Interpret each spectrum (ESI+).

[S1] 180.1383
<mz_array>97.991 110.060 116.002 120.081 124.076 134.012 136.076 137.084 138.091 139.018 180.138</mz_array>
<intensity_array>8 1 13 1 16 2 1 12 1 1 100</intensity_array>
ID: Small ions: 138.091 C8H12NO+, 124.076 C7H10NO+. No confident formula. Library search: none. RT = 8.6 min

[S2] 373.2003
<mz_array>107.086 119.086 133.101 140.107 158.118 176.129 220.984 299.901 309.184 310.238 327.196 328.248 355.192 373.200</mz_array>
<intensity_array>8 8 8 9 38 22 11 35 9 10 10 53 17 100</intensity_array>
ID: Small ions: 158.118 C8H16NO2+, 140.107 C8H14NO+, 119.086 C9H11+, 107.086 C8H11+. No confident formula. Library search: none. RT = 8.9 min

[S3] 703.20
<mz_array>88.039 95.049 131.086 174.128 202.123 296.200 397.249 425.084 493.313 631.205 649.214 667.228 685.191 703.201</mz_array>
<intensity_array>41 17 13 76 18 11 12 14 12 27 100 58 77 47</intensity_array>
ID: Small ions: 174.128 C12H16N+, 131.086 C10H11+, 95.049 C6H7O+, 88.039 C3H6NO2+. No confident formula. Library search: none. RT = 8.6 min

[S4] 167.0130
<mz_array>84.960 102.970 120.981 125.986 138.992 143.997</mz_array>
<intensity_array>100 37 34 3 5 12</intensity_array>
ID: Reads as inorganic or metal-containing ion. (p = 0.80). RT = 8.8 min

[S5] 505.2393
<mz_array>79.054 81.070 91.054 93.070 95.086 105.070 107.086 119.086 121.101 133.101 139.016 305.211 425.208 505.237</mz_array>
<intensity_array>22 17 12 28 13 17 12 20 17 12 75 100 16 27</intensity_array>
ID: Small ions: 121.101 C9H13+, 119.086 C9H11+, 107.086 C8H11+, 105.070 C8H9+, 95.086 C7H11+, 93.070 C7H9+, 91.054 C7H7+, 81.070 C6H9+, 79.054 C6H7+. No confident formula. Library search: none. RT = 8.8 min

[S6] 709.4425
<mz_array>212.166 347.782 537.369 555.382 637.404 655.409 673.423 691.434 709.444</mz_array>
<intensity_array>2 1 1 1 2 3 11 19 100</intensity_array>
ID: No confident formula. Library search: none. RT = 8.7 min

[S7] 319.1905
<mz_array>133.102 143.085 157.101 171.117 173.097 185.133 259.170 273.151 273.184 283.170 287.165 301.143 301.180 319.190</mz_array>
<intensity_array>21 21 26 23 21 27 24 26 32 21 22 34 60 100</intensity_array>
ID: Small ions: 171.117 C13H15+, 143.085 C11H11+. No confident formula. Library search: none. RT = 8.8 min

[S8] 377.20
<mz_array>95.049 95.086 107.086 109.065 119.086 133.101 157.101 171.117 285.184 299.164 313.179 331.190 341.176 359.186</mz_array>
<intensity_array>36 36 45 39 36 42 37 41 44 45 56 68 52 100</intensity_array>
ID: Small ions: 171.117 C13H15+, 119.086 C9H11+, 109.065 C7H9O+, 107.086 C8H11+, 95.086 C7H11+, 95.049 C6H7O+. No confident formula. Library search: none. RT = 8.6 min

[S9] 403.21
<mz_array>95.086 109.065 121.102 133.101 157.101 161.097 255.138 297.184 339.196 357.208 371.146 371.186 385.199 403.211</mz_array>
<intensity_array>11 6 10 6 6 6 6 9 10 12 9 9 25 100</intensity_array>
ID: Small ions: 121.102 C9H13+, 109.065 C7H9O+, 95.086 C7H11+. No confident formula. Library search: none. RT = 8.8 min

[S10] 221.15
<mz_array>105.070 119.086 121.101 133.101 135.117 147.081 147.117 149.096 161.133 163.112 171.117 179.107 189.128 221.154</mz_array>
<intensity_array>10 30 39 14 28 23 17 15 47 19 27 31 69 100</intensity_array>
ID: No confident formula. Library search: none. RT = 8.9 min

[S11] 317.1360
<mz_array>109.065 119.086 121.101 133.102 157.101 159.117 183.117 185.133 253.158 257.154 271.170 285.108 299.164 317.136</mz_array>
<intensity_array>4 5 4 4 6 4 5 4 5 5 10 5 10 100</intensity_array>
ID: Small ions: 159.117 C12H15+, 121.101 C9H13+, 119.086 C9H11+, 109.065 C7H9O+. No confident formula. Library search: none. RT = 9.0 min

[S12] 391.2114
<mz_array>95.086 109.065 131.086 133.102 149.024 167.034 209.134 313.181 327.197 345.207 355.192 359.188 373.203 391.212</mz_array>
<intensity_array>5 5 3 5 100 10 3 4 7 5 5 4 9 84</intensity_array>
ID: Small ions: 109.065 C7H9O+. No confident formula. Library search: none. RT = 8.8 min

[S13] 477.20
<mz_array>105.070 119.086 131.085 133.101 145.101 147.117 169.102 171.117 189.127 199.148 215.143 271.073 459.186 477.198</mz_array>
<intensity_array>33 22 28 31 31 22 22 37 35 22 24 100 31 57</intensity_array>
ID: Small ions: 171.117 C13H15+, 169.102 C13H13+, 147.117 C11H15+, 131.085 C10H11+, 119.086 C9H11+, 105.070 C8H9+. No confident formula. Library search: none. RT = 8.9 min

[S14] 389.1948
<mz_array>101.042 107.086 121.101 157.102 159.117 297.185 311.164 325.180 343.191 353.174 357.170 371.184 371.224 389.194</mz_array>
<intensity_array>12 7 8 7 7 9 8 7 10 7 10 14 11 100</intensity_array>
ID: Small ions: 159.117 C12H15+, 121.101 C9H13+, 107.086 C8H11+. No confident formula. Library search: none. RT = 8.7 min

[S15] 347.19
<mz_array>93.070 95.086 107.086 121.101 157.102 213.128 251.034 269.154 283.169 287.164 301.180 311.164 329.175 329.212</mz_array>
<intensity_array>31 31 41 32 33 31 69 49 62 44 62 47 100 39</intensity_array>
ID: Small ions: 121.101 C9H13+, 107.086 C8H11+, 95.086 C7H11+, 93.070 C7H9+. No confident formula. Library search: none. RT = 8.8 min

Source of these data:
Source given for the study: environmental samples
Mass spectrometer: Q Exactive
Run details: method: C18 reverse phase, positive ESI, Q Exactive; latitude and longitude as deposited: 34.85 N, 121.45 W; material: seawater dissolved organic matter; extract: PPL solid-phase extraction, methanol elution
Title: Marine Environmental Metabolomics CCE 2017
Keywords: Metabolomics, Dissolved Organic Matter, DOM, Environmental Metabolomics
